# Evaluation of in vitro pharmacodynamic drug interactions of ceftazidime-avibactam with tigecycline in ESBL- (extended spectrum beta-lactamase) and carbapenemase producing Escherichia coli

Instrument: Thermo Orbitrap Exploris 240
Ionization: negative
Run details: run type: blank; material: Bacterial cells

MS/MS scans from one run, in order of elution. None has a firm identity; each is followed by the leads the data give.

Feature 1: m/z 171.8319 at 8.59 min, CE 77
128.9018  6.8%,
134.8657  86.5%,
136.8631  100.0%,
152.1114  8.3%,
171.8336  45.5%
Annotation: Reads as inorganic or metal-containing ion. (p = 0.65)

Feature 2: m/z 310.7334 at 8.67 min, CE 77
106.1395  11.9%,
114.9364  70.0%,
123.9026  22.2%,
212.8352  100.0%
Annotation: Reads as inorganic or metal-containing ion. (p = 0.80)

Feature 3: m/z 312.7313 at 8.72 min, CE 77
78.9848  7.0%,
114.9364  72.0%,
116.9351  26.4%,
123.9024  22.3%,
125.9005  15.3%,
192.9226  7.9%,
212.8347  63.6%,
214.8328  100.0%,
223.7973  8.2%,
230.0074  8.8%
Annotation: Reads as inorganic or metal-containing ion. (p = 0.80)

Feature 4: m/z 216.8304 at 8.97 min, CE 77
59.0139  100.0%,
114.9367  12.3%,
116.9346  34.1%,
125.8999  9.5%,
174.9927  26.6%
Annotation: Reads as inorganic or metal-containing ion. (p = 0.80) The spectrum may be mixed.

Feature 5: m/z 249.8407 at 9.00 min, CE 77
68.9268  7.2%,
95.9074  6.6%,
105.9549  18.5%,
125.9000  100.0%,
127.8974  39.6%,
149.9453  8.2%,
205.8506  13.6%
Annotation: Reads as inorganic or metal-containing ion. (p = 0.80)

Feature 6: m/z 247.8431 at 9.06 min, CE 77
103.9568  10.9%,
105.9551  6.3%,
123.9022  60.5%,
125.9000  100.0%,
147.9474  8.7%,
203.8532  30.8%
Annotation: Reads as inorganic or metal-containing ion. (p = 0.80)

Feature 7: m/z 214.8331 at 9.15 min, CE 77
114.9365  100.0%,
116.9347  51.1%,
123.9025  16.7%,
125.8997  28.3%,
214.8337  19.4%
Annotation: Reads as inorganic or metal-containing ion. (p = 0.80)

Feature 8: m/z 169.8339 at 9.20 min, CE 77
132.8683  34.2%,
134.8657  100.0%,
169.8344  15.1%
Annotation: Reads as inorganic or metal-containing ion. (p = 0.65)

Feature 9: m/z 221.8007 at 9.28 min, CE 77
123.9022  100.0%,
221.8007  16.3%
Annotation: Reads as inorganic or metal-containing ion. A better scan would help confirm this. (p = 0.78)

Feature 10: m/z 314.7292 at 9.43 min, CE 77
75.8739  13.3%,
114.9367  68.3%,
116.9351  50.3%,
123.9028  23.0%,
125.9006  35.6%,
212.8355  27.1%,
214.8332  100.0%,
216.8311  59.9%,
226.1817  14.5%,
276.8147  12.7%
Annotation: Reads as inorganic or metal-containing ion. (p = 0.80)

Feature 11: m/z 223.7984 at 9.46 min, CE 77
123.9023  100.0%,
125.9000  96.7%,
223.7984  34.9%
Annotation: Reads as inorganic or metal-containing ion. A better scan would help confirm this. (p = 0.78)

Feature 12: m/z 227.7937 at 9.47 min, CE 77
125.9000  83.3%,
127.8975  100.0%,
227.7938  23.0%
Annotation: Reads as inorganic or metal-containing ion. A better scan would help confirm this. (p = 0.78)

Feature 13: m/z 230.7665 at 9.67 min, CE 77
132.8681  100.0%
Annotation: Reads as inorganic or metal-containing ion. (p = 0.65)

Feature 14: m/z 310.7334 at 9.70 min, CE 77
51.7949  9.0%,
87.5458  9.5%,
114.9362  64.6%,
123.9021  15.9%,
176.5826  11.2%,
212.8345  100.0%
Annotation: Reads as inorganic or metal-containing ion. (p = 0.80)

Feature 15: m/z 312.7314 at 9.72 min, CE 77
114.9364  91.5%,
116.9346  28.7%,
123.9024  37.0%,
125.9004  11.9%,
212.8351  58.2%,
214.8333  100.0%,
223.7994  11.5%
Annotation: Reads as inorganic or metal-containing ion. (p = 0.80)

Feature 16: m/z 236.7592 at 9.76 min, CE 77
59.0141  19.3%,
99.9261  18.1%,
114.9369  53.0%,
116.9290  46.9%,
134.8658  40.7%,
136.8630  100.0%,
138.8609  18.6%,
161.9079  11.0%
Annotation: Reads as inorganic or metal-containing ion. (p = 0.80) The spectrum may be mixed.

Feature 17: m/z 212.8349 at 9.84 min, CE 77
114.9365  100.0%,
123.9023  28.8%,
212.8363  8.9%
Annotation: Reads as inorganic or metal-containing ion. (p = 0.65)

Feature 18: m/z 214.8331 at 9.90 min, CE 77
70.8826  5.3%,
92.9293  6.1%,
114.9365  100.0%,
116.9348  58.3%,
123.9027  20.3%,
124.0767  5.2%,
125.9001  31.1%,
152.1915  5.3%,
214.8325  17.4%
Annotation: Reads as inorganic or metal-containing ion. (p = 0.80)

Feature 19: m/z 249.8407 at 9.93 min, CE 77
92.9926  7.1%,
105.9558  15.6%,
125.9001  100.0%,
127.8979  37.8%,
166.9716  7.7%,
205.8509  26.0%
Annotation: Reads as inorganic or metal-containing ion. (p = 0.80)
